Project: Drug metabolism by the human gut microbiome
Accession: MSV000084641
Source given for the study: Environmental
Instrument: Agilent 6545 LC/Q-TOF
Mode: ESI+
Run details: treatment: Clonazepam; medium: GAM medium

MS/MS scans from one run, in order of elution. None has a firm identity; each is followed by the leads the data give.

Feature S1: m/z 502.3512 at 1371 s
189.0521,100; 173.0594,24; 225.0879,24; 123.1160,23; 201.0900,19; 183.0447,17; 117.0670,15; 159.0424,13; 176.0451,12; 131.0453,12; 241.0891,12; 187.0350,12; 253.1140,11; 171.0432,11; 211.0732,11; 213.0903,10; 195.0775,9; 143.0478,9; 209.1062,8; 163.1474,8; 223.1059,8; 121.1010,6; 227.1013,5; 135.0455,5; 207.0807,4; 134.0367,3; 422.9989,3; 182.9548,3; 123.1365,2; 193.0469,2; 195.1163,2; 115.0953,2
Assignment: By mass alone: 163.1474 C12H19+, 121.1010 C9H13+. No confident formula. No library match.

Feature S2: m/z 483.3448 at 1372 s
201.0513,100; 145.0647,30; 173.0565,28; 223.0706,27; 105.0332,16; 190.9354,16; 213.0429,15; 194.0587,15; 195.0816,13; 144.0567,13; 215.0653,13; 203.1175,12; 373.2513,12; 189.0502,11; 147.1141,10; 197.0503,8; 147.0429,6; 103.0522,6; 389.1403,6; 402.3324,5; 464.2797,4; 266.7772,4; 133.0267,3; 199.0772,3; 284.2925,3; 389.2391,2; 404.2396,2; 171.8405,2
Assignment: Tentative composition C31H47O4+. A better scan would help confirm this. Some main peaks are unassigned, so the spectrum may be mixed.

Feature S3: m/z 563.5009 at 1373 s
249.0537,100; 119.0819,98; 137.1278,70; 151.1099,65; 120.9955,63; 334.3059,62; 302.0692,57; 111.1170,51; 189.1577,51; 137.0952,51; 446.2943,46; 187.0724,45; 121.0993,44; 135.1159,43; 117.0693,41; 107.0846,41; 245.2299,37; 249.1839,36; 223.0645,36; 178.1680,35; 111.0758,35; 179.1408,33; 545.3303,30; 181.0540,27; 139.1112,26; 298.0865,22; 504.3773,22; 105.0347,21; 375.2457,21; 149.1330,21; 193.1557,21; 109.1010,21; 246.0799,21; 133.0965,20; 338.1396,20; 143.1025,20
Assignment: By mass alone: 149.1330 C11H17+, 117.0693 C9H9+, 111.1170 C8H15+, 109.1010 C8H13+. No confident formula. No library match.

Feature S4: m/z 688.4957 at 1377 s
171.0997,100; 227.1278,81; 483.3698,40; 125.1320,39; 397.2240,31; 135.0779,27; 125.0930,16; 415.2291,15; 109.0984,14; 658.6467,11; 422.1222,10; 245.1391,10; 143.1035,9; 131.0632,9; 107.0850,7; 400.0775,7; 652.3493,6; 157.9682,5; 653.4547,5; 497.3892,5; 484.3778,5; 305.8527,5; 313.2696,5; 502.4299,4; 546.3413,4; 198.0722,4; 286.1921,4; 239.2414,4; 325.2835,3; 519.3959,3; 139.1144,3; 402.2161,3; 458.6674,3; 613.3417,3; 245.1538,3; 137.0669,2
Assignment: By mass alone: 125.1320 C9H17+, 107.0850 C8H11+. No confident formula. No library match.

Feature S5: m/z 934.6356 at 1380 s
471.2365,100 "C27H35O7+"; 415.1729,87 "C23H27O7+"; 527.2979,78 "C31H43O7+"; 563.2231,42; 581.2368,35 "C32H37O10+"; 583.3617,34 "C35H51O7+"; 637.2915,34; 619.2864,33; 731.4089,29; 675.3431,23; 219.1734,14 "C15H23O+"; 639.4105,13 "C35H59O10+"; 693.3516,11; 899.5951,9 "C56H83O9+"; 638.2998,7; 620.2891,5; 787.4624,5; 305.1720,4 "C18H25O4+"; 528.3010,4; 676.3535,4; 584.3665,4; 487.1913,4; 609.2907,4; 694.3646,3; 471.8588,3; 619.3380,3; 528.8835,3; 528.3703,3; 787.4899,3; 267.1290,3; 843.5375,3; 313.3065,2; 484.8237,2; 564.2334,2; 582.2249,2; 133.0799,2
Assignment: Tentatively CC(C)(C)c1cc(CCC(=O)OCC(CO)(COC(=O)CCc2cc(C(C)(C)C)c(O)c(C(C)(C)C)c2)COC(=O)CCc2cc(C(C)(C)C)c(O)c(C(C)(C)C)c2)cc(C(C)(C)C)c1O (C56H84O10, [M+NH4]+).
Possible structures for C56H84O10 [M+NH4]+ (probability): 0.68 CC(C)(C)c1cc(CCC(=O)OCC(CO)(COC(=O)CCc2cc(C(C)(C)C)c(O)c(C(C)(C)C)c2)COC(=O)CCc2cc(C(C)(C)C)c(O)c(C(C)(C)C)c2)cc(C(C)(C)C)c1O; 0.32 other

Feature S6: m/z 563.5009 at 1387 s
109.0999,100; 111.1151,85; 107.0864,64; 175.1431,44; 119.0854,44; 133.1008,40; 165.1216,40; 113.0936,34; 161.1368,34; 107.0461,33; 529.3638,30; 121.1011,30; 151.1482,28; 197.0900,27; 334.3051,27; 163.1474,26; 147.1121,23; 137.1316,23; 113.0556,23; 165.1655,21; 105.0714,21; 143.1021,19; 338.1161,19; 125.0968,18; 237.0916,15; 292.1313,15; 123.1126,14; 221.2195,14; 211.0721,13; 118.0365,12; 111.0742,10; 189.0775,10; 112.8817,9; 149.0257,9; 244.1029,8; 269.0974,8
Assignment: By mass alone: 165.1216 C6H17N2O3+, 163.1474 C12H19+, 151.1482 C11H19+, 133.1008 C10H13+, 125.0968 C8H13O+, 121.1011 C9H13+, 119.0854 C9H11+, 111.1151 C8H15+, 107.0864 C8H11+. No confident formula. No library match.

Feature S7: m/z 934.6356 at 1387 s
415.1742,100 "C23H27O7+"; 471.2386,74; 563.2231,50; 581.2347,46 "C32H37O10+"; 639.4261,37 "C39H59O7+"; 527.2943,36 "C31H43O7+"; 675.3448,34; 637.2986,33 "C36H45O10+"; 113.1292,30; 731.4111,28; 257.0433,27 "C14H9O5+"; 583.3658,19; 219.1698,18; 619.2922,14; 787.4657,13; 415.2165,11; 619.2628,10; 808.4203,9; 205.1154,9; 528.3126,8; 869.6318,7; 640.4177,7 "C38H58NO7+"; 902.7740,7; 899.5994,7 "C56H83O9+"; 694.3505,7 "C39H52NO10+"; 564.2322,7; 336.2551,6; 485.1297,5; 582.2436,5; 290.2910,5; 153.0358,4; 890.2850,4; 202.9931,3; 383.0818,3; 220.9857,3
Assignment: Tentative composition C56H88NO10+.

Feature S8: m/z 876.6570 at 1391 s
133.0854,100 "C6H13O3+"; 177.1116,16 "C8H17O4+"; 111.1163,14 "C8H15+"; 244.0930,12; 411.2150,10 "C25H31O5+"; 117.0898,8 "C6H13O2+"; 131.0668,8; 392.2874,6; 170.1984,5; 360.4175,5; 221.1353,5; 640.4107,5; 463.2534,5 "C22H39O10+"; 225.2520,4; 150.0893,4; 237.1847,4; 269.2768,4; 441.2676,3; 153.0918,3; 816.4128,3; 746.0236,3; 134.0853,2
Assignment: Likely formula C44H90O15 ([M+NH4]+, ion C44H94NO15+).
Possible structures for C44H90O15 [M+NH4]+ (probability): 0.48 CCCCCCCCCCCCCCCCOCCOCCOCCOCCOCCOCCOCCOCCOCCOCCOCCOCCOCCOCCO; 0.52 other

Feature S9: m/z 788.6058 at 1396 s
133.0851,100 "C6H13O3+"; 117.0906,31 "C6H13O2+"; 103.9862,20; 177.1138,20; 111.1153,17 "C8H15+"; 588.4606,10; 507.4167,10; 104.0065,8; 123.1164,8 "C9H15+"; 659.3541,8; 103.0756,7 "C5H11O2+"; 141.1645,7 "C10H21+"; 265.1613,6 "C12H25O6+"; 333.3463,6; 113.1302,6; 309.1840,5 "C21H25O2+"; 131.0656,4; 619.0757,3; 462.1683,3; 412.3160,3; 115.0744,3; 104.0278,3; 153.0918,3; 687.7159,2; 674.6536,2; 183.1100,2; 380.6708,2
Assignment: Tentative composition C40H86NO13+.
Possible structures for C40H82O13 [M+NH4]+ (probability): 0.29 CCCCCCCCCCCCCCCCOCCOCCOCCOCCOCCOCCOCCOCCOCCOCCOCCOCCO; 0.71 other

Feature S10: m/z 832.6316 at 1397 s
133.0840,100 "C6H13O3+"; 177.1088,22; 117.0898,17 "C6H13O2+"; 169.1942,15 "C12H25+"; 105.0538,15 "C4H9O3+"; 327.2519,14 "C19H35O4+"; 127.1471,13 "C9H19+"; 223.1527,12 "C10H23O5+"; 221.1410,12; 219.1318,11; 328.1591,10 "C12H26NO9+"; 125.1303,9; 284.0959,8 "C9H18NO9+"; 269.2769,8; 643.6724,8; 185.1398,5; 441.2655,5; 434.3164,4; 371.2296,4; 109.1012,4; 294.2879,4; 229.1637,3; 384.1012,3; 735.5422,3; 357.3267,3; 518.3201,3; 731.9142,3; 684.2930,3; 521.0399,3; 430.4102,3; 225.2623,3; 308.2226,2
Assignment: Likely formula C42H86O14 ([M+NH4]+, ion C42H90NO14+). A better scan would help confirm this.
Possible structures for C42H86O14 [M+NH4]+ (probability): 0.45 CCCCCCCCCCCCCCCCOCCOCCOCCOCCOCCOCCOCCOCCOCCOCCOCCOCCOCCO; 0.55 other

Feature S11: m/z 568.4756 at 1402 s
133.0841,100; 177.1097,22; 252.1353,12; 117.0863,12; 261.0915,8; 532.3279,6; 175.0983,6; 103.0757,5 "C5H11O2+"; 109.1013,5 "C8H13+"; 113.1297,4; 258.0924,4; 308.3142,3; 252.0476,3; 131.0650,3; 107.0640,3; 185.0594,3; 514.4843,2; 381.1397,2
Assignment: Tentatively CCCCCCCCCCCCCCCCOCCOCCOCCOCCOCCOCCOCCO or a related isomer (C30H62O8, [M+NH4]+).
Possible structures for C30H62O8 [M+NH4]+ (probability): 0.60 CCCCCCCCCCCCCCCCOCCOCCOCCOCCOCCOCCOCCO; 0.40 other

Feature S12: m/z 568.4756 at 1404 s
133.0857,100; 117.0898,19 "C6H13O2+"; 125.1287,8; 297.0757,8; 299.0204,7; 224.0787,7; 302.0704,7; 100.1125,7; 560.8901,5; 343.1219,4; 550.3524,4; 139.9979,4; 316.0649,4; 122.1402,4; 550.4391,4; 517.2356,3; 504.3339,3; 235.0963,2
Assignment: Tentatively CCCCCCCCCCCCCCCCOCCOCCOCCOCCOCCOCCOCCO or a related isomer (C30H62O8, [M+NH4]+).

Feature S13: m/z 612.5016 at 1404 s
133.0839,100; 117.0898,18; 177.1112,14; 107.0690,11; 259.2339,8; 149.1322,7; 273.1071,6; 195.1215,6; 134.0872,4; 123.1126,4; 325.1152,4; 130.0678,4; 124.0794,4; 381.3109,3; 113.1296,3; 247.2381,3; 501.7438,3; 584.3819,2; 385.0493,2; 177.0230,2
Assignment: Tentative composition C32H70NO9+. A better scan would help confirm this. Some main peaks are unassigned, so the spectrum may be mixed.

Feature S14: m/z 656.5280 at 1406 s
133.0853,100; 412.3476,20; 117.0906,14 "C6H13O2+"; 177.1118,12; 151.0962,11 "C6H15O4+"; 520.3503,11; 276.1203,8; 620.3229,6; 103.0735,6; 171.0740,5; 125.1240,5; 553.1993,4; 574.4423,4; 160.0694,4; 156.8420,3; 137.0622,3; 349.2385,3; 389.1219,3; 134.0895,3
Assignment: Tentative composition C34H74NO10+.
Possible structures for C34H70O10 [M+NH4]+ (probability): 0.31 CCCCCCCCCCCCCCCCOCCOCCOCCOCCOCCOCCOCCOCCOCCO; 0.69 other

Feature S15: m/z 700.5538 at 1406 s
133.0851,100 "C6H13O3+"; 117.0901,47 "C6H13O2+"; 177.1114,41 "C8H17O4+"; 125.1320,22 "C9H17+"; 135.0983,16; 120.0872,16; 269.2862,12; 108.0883,12; 474.1666,10; 109.0996,9 "C8H13+"; 111.0417,8; 169.1921,8; 420.0517,8; 580.7126,8; 221.1357,7 "C10H21O5+"; 389.9194,7; 251.0600,6; 300.1881,5; 237.1200,4; 404.1277,4; 389.7058,4; 155.8416,4; 557.9617,3; 131.0740,2
Assignment: Tentatively CCCCCCCCCCCCCCCCOCCOCCOCCOCCOCCOCCOCCOCCOCCOCCO or a related isomer (C36H74O11, [M+NH4]+).
Possible structures for C36H74O11 [M+NH4]+ (probability): 0.68 CCCCCCCCCCCCCCCCOCCOCCOCCOCCOCCOCCOCCOCCOCCOCCO; 0.32 other

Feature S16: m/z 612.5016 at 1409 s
133.0844,100; 356.0640,23; 113.1318,21 "C8H17+"; 585.3968,20; 237.1477,19 "C14H21O3+"; 110.1025,18; 147.0761,17; 388.1216,14; 111.1147,13; 215.0634,12; 329.0665,12; 307.0389,9; 178.1263,8; 158.0599,8 "C10H8NO+"; 266.0598,7; 448.5313,6; 179.1445,5; 100.0856,5; 279.2293,5 "C18H31O2+"; 120.0205,5; 530.6729,5; 251.9426,5; 131.0690,5 "C6H11O3+"; 135.1143,4; 270.0652,4; 307.0650,4; 239.1537,4; 385.1451,4; 134.0327,4; 175.9907,4; 386.1562,3; 205.1414,3; 343.2766,3; 105.0715,3; 457.5128,3; 387.2449,2
Assignment: Tentative composition C32H70NO9+. A better scan would help confirm this.
Possible structures for C32H66O9 [M+NH4]+ (probability): 0.30 CCCCCCCCCCCCCCCCOCCOCCOCCOCCOCCOCCOCCOCCO; 0.70 other
